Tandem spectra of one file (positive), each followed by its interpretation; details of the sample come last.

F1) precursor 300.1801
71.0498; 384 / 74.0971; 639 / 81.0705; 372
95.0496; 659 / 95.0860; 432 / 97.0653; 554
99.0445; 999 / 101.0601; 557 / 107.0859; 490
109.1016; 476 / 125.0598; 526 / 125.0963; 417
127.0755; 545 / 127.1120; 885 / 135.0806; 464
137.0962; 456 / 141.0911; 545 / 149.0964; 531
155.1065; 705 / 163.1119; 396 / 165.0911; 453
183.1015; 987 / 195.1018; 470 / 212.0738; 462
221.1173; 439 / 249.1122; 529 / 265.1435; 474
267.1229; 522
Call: Ion formula probably C15H26NO5+. Confidence 0.56. tR 2.7 min.
Assigned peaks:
71.0498: C4H7O+
81.0705: C6H9+
95.0496: C6H7O+
95.0860: C7H11+
97.0653: C6H9O+
99.0445: C5H7O2+
101.0601: C5H9O2+ (C10H17NO3 lost)
107.0859: C8H11+ (C7H15NO5 lost)
109.1016: C8H13+ (C7H13NO5 lost)
125.0598: C7H9O2+ (C8H17NO3 lost)
125.0963: C8H13O+ (C7H13NO4 lost)
127.0755: C7H11O2+ (C8H15NO3 lost)
127.1120: C8H15O+ (C7H11NO4 lost)
135.0806: C9H11O+ (C6H15NO4 lost)
137.0962: C9H13O+ (C6H13NO4 lost)
141.0911: C8H13O2+ (C7H13NO3 lost)
149.0964: C10H13O+ (C5H13NO4 lost)
155.1065: C9H15O2+ (C6H11NO3 lost)
163.1119: C11H15O+ (C4H11NO4 lost)
165.0911: C10H13O2+ (C5H13NO3 lost)
183.1015: C10H15O3+ (C5H11NO2 lost)
195.1018: C11H15O3+ (C4H11NO2 lost)
221.1173: C13H17O3+ (C2H9NO2 lost)
265.1435: C15H21O4+ (H2O + NH3 lost)

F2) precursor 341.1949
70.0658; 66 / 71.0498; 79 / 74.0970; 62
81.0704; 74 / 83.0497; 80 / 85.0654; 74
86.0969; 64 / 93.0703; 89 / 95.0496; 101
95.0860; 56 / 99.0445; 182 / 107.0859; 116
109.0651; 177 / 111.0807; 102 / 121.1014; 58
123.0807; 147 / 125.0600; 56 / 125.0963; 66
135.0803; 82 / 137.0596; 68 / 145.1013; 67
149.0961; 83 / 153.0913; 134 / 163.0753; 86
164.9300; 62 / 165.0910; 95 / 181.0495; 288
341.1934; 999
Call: Small ions: 153.0913 C9H13O2+, 149.0961 C10H13O+, 145.1013 C11H13+, 125.0963 C8H13O+, 125.0600 C7H9O2+, 123.0807 C8H11O+, 121.1014 C9H13+, 111.0807 C7H11O+, 109.0651 C7H9O+, 107.0859 C8H11+, 99.0445 C5H7O2+, 95.0860 C7H11+, 95.0496 C6H7O+, 93.0703 C7H9+, 86.0969 C5H12N+, 85.0654 C5H9O+, 83.0497 C5H7O+, 81.0704 C6H9+, 74.0970 C4H12N+, 71.0498 C4H7O+. Often a marker: 86.0969 (leucine or isoleucine immonium); isomers are possible. No formula scored well. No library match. tR 2.7 min.

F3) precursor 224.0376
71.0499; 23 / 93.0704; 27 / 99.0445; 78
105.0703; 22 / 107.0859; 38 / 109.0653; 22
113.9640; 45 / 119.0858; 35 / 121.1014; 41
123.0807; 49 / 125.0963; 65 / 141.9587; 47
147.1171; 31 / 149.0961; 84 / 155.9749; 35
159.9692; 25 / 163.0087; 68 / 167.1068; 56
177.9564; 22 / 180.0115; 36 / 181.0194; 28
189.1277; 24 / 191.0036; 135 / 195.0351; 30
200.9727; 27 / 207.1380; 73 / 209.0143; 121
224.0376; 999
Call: Ion C10H10NO3S+, likely [M+H]+ of C10H9NO3S; structure open. This scan alone may not settle the call. Confidence 0.80. tR 2.7 min.
Assigned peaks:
71.0499: C4H7O+ (C6H3NO2S lost)
93.0704: C7H9+ (C3HNO3S lost)
99.0445: C5H7O2+ (C5H3NOS lost)
105.0703: C8H9+ (C2HNO3S lost)
109.0653: C7H9O+ (C3HNO2S lost)
113.9640: C3NO2S+ (C7H10O lost)
163.0087: C8H5NOS+•
180.0115: C8H6NO2S+ (C2H4O lost)
181.0194: C8H7NO2S+•
191.0036: C9H5NO2S+•
195.0351: C9H9NO2S+•
209.0143: C9H7NO3S+•
224.0376: C10H10NO3S+ precursor

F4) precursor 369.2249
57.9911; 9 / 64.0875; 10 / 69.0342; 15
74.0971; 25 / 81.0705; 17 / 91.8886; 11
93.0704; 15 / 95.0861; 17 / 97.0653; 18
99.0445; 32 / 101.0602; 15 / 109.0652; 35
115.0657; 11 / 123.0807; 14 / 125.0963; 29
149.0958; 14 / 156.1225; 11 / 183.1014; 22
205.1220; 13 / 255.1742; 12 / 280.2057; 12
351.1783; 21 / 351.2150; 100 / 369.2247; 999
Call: Ion formula probably C18H34NaO6+. Confidence 0.60. tR 2.7 min.
Candidates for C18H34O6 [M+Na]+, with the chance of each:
Sorbitan monolaurate, CCCCCCCCCCCC(=O)OCC(O)C1OCC(O)C1O: 36%
other: 64%
Assigned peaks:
69.0342: C4H5O+
81.0705: C6H9+
93.0704: C7H9+
95.0861: C7H11+
97.0653: C6H9O+
99.0445: C5H7O2+
101.0602: C5H9O2+
109.0652: C7H9O+
123.0807: C8H11O+
125.0963: C8H13O+
149.0958: C10H13O+
183.1014: C10H15O3+ (C8H19NaO3 lost)
351.2150: C18H32NaO5+ (H2O lost)
369.2247: C18H34NaO6+ precursor

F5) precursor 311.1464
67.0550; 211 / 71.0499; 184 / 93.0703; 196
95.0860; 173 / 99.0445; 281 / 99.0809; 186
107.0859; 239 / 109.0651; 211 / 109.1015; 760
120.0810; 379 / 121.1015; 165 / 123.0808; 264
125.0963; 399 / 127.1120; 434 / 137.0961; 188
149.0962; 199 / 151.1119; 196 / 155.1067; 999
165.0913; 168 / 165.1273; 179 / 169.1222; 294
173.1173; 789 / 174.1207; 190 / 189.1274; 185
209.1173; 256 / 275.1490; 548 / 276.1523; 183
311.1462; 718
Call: Small ions: 173.1173 C9H17O3+, 165.1273 C11H17O+, 155.1067 C9H15O2+, 151.1119 C10H15O+, 149.0962 C10H13O+, 137.0961 C9H13O+, 127.1120 C8H15O+, 125.0963 C8H13O+, 123.0808 C8H11O+, 121.1015 C9H13+, 120.0810 C8H10N+, 109.1015 C8H13+, 109.0651 C7H9O+, 107.0859 C8H11+, 99.0809 C6H11O+, 99.0445 C5H7O2+, 95.0860 C7H11+, 93.0703 C7H9+. Often a marker: 120.0810 (phenylalanine immonium); isomers are possible. Candidate ion formulas, none certain: C14H24NaO6+ (82% of fragment height). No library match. tR 2.7 min.

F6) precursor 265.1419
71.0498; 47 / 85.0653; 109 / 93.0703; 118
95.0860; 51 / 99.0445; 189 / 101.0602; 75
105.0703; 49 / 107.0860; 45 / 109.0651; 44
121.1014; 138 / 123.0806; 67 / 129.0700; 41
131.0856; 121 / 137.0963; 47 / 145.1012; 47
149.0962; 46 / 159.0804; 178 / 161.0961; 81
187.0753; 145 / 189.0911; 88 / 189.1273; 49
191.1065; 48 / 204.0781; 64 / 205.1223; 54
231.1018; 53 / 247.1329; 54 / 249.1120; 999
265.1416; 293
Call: Ion formula probably C13H22NaO4+. Another ion of the same compound would help confirm this. tR 2.7 min.

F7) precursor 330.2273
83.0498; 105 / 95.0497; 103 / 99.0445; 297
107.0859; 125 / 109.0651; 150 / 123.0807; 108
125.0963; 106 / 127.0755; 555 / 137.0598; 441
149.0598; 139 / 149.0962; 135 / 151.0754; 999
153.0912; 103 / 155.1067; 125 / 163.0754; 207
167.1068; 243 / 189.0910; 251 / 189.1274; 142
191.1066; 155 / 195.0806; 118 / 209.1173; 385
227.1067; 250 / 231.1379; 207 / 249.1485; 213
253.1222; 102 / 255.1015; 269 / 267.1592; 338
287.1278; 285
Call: Ion C17H32NO5+, likely [M+NH4]+ of C17H28O5; structure open. This scan alone may not settle the call. Confidence 0.80. tR 2.8 min.
Assigned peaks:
83.0498: C5H7O+
95.0497: C6H7O+
99.0445: C5H7O2+
107.0859: C8H11+
109.0651: C7H9O+
123.0807: C8H11O+
125.0963: C8H13O+
127.0755: C7H11O2+
137.0598: C8H9O2+ (C9H23NO3 lost)
149.0598: C9H9O2+ (C8H23NO3 lost)
149.0962: C10H13O+ (C7H19NO4 lost)
151.0754: C9H11O2+ (C8H21NO3 lost)
153.0912: C9H13O2+ (C8H19NO3 lost)
155.1067: C9H15O2+ (C8H17NO3 lost)
163.0754: C10H11O2+ (C7H21NO3 lost)
167.1068: C10H15O2+ (C7H17NO3 lost)
231.1379: C15H19O2+ (C2H13NO3 lost)
249.1485: C15H21O3+ (C2H11NO2 lost)
267.1592: C15H23O4+ (C2H9NO lost)

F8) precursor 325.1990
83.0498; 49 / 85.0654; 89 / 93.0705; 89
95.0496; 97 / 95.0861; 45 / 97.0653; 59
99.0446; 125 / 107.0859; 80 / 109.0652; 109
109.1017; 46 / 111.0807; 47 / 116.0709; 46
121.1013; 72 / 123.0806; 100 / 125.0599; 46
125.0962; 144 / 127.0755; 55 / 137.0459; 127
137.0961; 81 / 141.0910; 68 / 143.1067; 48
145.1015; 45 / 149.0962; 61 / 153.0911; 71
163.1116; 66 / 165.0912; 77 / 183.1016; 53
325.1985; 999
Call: Small ions: 149.0962 C10H13O+, 145.1015 C11H13+, 143.1067 C8H15O2+, 141.0910 C8H13O2+, 137.0961 C9H13O+, 137.0459 C5H5N4O+, 127.0755 C7H11O2+, 125.0962 C8H13O+, 125.0599 C7H9O2+, 123.0806 C8H11O+, 121.1013 C9H13+, 116.0709 C5H10NO2+, 111.0807 C7H11O+, 109.1017 C8H13+, 109.0652 C7H9O+, 107.0859 C8H11+, 99.0446 C5H7O2+, 97.0653 C6H9O+, 95.0861 C7H11+, 95.0496 C6H7O+, 93.0705 C7H9+, 85.0654 C5H9O+, 83.0498 C5H7O+. No formula scored well. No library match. tR 2.8 min.

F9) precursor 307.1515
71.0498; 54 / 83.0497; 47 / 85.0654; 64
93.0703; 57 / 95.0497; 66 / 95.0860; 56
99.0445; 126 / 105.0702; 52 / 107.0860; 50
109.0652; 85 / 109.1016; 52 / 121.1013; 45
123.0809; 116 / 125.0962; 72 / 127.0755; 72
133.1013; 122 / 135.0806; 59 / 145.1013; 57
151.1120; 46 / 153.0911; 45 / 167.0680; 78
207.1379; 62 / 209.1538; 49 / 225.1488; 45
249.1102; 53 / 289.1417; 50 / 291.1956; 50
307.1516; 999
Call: Ion C15H24NaO5+, likely [M+Na]+ of C15H24O5; structure open. Confidence 0.85. tR 2.8 min.
Assigned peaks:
71.0498: C4H7O+
83.0497: C5H7O+
85.0654: C5H9O+
93.0703: C7H9+
95.0497: C6H7O+
95.0860: C7H11+
99.0445: C5H7O2+
105.0702: C8H9+
107.0860: C8H11+
109.0652: C7H9O+ (C8H15NaO4 lost)
109.1016: C8H13+ (C7H11NaO5 lost)
121.1013: C9H13+ (C6H11NaO5 lost)
123.0809: C8H11O+ (C7H13NaO4 lost)
125.0962: C8H13O+ (C7H11NaO4 lost)
127.0755: C7H11O2+ (C8H13NaO3 lost)
133.1013: C10H13+ (C5H11NaO5 lost)
135.0806: C9H11O+ (C6H13NaO4 lost)
145.1013: C11H13+ (C4H11NaO5 lost)
151.1120: C10H15O+ (C5H9NaO4 lost)
153.0911: C9H13O2+ (C6H11NaO3 lost)
167.0680: C7H12NaO3+ (C8H12O2 lost)
207.1379: C13H19O2+ (C2H5NaO3 lost)
209.1538: C13H21O2+ (C2H3NaO3 lost)
225.1488: C13H21O3+ (C2H3NaO2 lost)
249.1102: C12H18NaO4+ (C3H6O lost)
289.1417: C15H22NaO4+ (H2O lost)
307.1516: C15H24NaO5+ precursor

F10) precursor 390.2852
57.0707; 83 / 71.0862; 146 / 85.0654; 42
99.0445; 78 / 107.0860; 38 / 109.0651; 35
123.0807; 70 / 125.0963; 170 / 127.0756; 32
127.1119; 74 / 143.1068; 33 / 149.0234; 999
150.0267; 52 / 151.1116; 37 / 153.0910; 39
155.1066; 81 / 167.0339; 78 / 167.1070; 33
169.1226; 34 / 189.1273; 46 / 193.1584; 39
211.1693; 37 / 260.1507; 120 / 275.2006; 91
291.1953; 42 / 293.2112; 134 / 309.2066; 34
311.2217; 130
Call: Ion formula probably C20H40NO6+. Confidence 0.77. tR 2.8 min.
Assigned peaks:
57.0707: C4H9+
71.0862: C5H11+
85.0654: C5H9O+
99.0445: C5H7O2+
123.0807: C8H11O+
125.0963: C8H13O+
127.1119: C8H15O+
149.0234: C8H5O3+
155.1066: C9H15O2+
167.0339: C8H7O4+
189.1273: C13H17O+
260.1507: C12H22NO5+ (C8H18O lost)
275.2006: C18H27O2+ (C2H13NO4 lost)
291.1953: C18H27O3+ (C2H13NO3 lost)
293.2112: C18H29O3+ (C2H11NO3 lost)
311.2217: C18H31O4+ (C2H9NO2 lost)

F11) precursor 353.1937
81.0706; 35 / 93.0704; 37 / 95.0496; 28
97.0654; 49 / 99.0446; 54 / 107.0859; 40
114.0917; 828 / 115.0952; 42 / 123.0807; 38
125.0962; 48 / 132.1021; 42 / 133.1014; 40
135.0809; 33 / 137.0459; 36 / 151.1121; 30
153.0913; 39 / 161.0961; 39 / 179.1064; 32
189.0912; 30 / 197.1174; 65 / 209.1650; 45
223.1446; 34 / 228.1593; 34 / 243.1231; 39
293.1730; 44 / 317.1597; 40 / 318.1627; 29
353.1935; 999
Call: Ion formula probably C17H30NaO6+. This scan alone may not settle the call. tR 2.8 min.

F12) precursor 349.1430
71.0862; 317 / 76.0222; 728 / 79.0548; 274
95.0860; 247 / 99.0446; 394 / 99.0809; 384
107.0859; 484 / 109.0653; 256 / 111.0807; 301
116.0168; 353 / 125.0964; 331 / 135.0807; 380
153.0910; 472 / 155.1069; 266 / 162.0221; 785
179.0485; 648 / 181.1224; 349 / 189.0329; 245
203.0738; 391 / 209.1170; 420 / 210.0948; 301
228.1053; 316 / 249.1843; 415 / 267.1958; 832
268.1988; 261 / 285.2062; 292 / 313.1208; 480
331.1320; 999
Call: Ion C14H25N2O6S+, likely [M+H]+ of C14H24N2O6S; structure open. This scan alone may not settle the call. Confidence 0.84. tR 2.8 min.
Assigned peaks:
71.0862: C5H11+
76.0222: C2H6NS+
79.0548: C6H7+
95.0860: C7H11+
99.0446: C5H7O2+
99.0809: C6H11O+
107.0859: C8H11+
109.0653: C7H9O+
111.0807: C7H11O+
116.0168: C4H6NOS+
125.0964: C8H13O+
135.0807: C9H11O+
153.0910: C9H13O2+ (C5H12N2O4S lost)
155.1069: C9H15O2+ (C5H10N2O4S lost)
162.0221: C5H8NO3S+ (C9H17NO3 lost)
179.0485: C5H11N2O3S+ (C9H14O3 lost)
181.1224: C11H17O2+ (C3H8N2O4S lost)
189.0329: C6H9N2O3S+ (C8H16O3 lost)
203.0738: C9H15O3S+ (C5H10N2O3 lost)
209.1170: C12H17O3+ (C2H8N2O3S lost)
210.0948: C11H16NOS+ (C3H9NO5 lost)
228.1053: C11H18NO2S+ (C3H7NO4 lost)

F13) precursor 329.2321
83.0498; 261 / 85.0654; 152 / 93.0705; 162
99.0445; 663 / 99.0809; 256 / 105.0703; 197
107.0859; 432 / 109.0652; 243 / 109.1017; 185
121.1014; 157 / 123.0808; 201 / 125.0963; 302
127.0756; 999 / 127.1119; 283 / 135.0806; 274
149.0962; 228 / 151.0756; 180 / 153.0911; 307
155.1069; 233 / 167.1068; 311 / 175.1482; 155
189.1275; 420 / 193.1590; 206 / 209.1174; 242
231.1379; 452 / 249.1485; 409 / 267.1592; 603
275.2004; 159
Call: Ion C18H33O5+, likely [M+H]+ of C18H32O5; structure open. Confidence 0.74. tR 2.8 min.
Assigned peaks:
83.0498: C5H7O+
85.0654: C5H9O+
93.0705: C7H9+
99.0445: C5H7O2+
99.0809: C6H11O+
105.0703: C8H9+
107.0859: C8H11+
109.0652: C7H9O+
109.1017: C8H13+
121.1014: C9H13+
123.0808: C8H11O+
125.0963: C8H13O+
127.0756: C7H11O2+
127.1119: C8H15O+
135.0806: C9H11O+ (C9H22O4 lost)
149.0962: C10H13O+ (C8H20O4 lost)
151.0756: C9H11O2+ (C9H22O3 lost)
153.0911: C9H13O2+ (C9H20O3 lost)
155.1069: C9H15O2+ (C9H18O3 lost)
167.1068: C10H15O2+ (C8H18O3 lost)
175.1482: C13H19+ (C5H14O5 lost)
193.1590: C13H21O+ (C5H12O4 lost)
231.1379: C15H19O2+ (C3H14O3 lost)
249.1485: C15H21O3+ (C3H12O2 lost)
267.1592: C15H23O4+ (C3H10O lost)
275.2004: C18H27O2+ (3 H2O lost)

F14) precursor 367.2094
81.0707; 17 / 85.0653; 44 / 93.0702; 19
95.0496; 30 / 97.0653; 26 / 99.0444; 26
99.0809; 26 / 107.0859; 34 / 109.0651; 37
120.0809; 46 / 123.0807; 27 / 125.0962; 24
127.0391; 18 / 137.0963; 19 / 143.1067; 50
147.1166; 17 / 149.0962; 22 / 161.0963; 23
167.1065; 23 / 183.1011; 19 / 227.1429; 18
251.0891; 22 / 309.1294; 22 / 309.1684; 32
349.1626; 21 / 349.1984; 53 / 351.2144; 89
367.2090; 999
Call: Small ions: 149.0962 C10H13O+, 143.1067 C8H15O2+, 137.0963 C9H13O+, 127.0391 C6H7O3+, 125.0962 C8H13O+, 123.0807 C8H11O+, 120.0809 C8H10N+, 109.0651 C7H9O+, 107.0859 C8H11+, 99.0809 C6H11O+, 99.0444 C5H7O2+, 97.0653 C6H9O+, 95.0496 C6H7O+, 93.0702 C7H9+, 85.0653 C5H9O+. Often a marker: 120.0809 (phenylalanine immonium); isomers are possible. No formula scored well. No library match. tR 2.8 min.

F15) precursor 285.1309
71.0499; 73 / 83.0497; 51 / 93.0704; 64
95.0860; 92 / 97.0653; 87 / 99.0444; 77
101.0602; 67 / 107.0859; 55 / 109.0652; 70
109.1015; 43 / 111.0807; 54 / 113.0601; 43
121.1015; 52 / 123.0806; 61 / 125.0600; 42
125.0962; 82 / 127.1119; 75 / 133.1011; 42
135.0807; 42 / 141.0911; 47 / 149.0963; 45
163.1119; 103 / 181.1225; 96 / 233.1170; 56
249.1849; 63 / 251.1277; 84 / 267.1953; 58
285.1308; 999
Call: Ion C12H22NaO6+, likely [M+Na]+ of C12H22O6; structure open. Another ion of the same compound would help confirm this. Confidence 0.74. tR 2.9 min.
Assigned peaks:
71.0499: C4H7O+
83.0497: C5H7O+
93.0704: C7H9+ (C5H13NaO6 lost)
95.0860: C7H11+ (C5H11NaO6 lost)
97.0653: C6H9O+ (C6H13NaO5 lost)
99.0444: C5H7O2+ (C7H15NaO4 lost)
101.0602: C5H9O2+ (C7H13NaO4 lost)
107.0859: C8H11+ (C4H11NaO6 lost)
109.0652: C7H9O+ (C5H13NaO5 lost)
109.1015: C8H13+ (C4H9NaO6 lost)
111.0807: C7H11O+ (C5H11NaO5 lost)
113.0601: C6H9O2+ (C6H13NaO4 lost)
121.1015: C9H13+ (C3H9NaO6 lost)
123.0806: C8H11O+ (C4H11NaO5 lost)
125.0600: C7H9O2+ (C5H13NaO4 lost)
125.0962: C8H13O+ (C4H9NaO5 lost)
127.1119: C8H15O+ (C4H7NaO5 lost)
133.1011: C10H13+ (C2H9NaO6 lost)
135.0807: C9H11O+ (C3H11NaO5 lost)
141.0911: C8H13O2+ (C4H9NaO4 lost)
149.0963: C10H13O+ (C2H9NaO5 lost)
163.1119: C11H15O+ (CH7NaO5 lost)
181.1225: C11H17O2+ (CH5NaO4 lost)
285.1308: C12H22NaO6+ precursor

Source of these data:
Organism: Homo sapiens
Acquired on: Q Exactive
Study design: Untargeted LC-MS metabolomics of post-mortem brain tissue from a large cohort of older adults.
Sample: material: brain tissue
Data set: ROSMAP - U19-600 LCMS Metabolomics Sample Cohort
